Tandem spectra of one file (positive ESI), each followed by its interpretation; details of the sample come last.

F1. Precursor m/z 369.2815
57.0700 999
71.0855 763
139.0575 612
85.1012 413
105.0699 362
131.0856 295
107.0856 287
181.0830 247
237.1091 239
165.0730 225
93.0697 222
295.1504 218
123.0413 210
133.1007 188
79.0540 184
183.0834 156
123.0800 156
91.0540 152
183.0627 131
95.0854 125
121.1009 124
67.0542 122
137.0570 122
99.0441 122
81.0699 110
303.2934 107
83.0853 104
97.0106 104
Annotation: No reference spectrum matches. No confident formula. By mass alone: 133.1007 C10H13+, 131.0856 C10H11+, 123.0800 C8H11O+, 121.1009 C9H13+, 107.0856 C8H11+, 105.0699 C8H9+, 99.0441 C5H7O2+, 95.0854 C7H11+, 93.0697 C7H9+, 91.0540 C7H7+, 85.1012 C6H13+, 83.0853 C6H11+, 81.0699 C6H9+, 79.0540 C6H7+, 71.0855 C5H11+, 67.0542 C5H7+, 57.0700 C4H9+. RT 899 s.

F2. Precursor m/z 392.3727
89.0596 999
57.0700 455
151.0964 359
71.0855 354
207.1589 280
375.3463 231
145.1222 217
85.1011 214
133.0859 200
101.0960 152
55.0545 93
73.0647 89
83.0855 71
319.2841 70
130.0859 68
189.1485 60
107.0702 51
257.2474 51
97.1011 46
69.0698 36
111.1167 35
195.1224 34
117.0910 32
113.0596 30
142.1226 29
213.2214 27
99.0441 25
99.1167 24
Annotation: Tentatively 1-[2-[2-(2-butoxyethoxy)ethoxy]ethoxy]dodecane, CCCCCCCCCCCCOCCOCCOCCOCCCC or a related isomer (C22H46O4, [M+NH4]+). RT 916 s.
Possible structures for C22H46O4 [M+NH4]+ (probability): 1-[2-[2-(2-butoxyethoxy)ethoxy]ethoxy]dodecane, CCCCCCCCCCCCOCCOCCOCCOCCCC: 38% | not listed: 62%
Peak formulas, by exact mass: 55.0545: C4H7+ | 57.0700: C4H9+ | 71.0855: C5H11+ | 73.0647: C4H9O+ | 83.0855: C6H11+ | 85.1011: C6H13+ | 97.1011: C7H13+ | 101.0960: C6H13O+ | 107.0702: C4H11O3+ | 145.1222: C8H17O2+ | 151.0964: C6H15O4+ | 189.1485: C10H21O3+ | 207.1589: C10H23O4+ | 319.2841: C18H39O4+ (C4H11N lost) | 375.3463: C22H47O4+ (NH3 lost)

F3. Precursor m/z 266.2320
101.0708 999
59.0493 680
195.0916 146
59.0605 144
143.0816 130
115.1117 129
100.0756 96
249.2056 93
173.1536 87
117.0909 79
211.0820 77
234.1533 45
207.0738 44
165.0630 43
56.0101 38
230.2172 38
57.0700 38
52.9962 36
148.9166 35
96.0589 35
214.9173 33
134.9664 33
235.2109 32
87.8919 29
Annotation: Ion formula C13H32NO4+; adduct and structure open. This ion alone may not settle the call. RT 930 s.

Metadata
Species: Komagataella phaffii
Acquired on: Q Exactive HF
This injection: method: reverse phase, positive mode, DDA, Q Exactive HF
Dataset: Komagataella phaffii metabolites RP ACN
Accession: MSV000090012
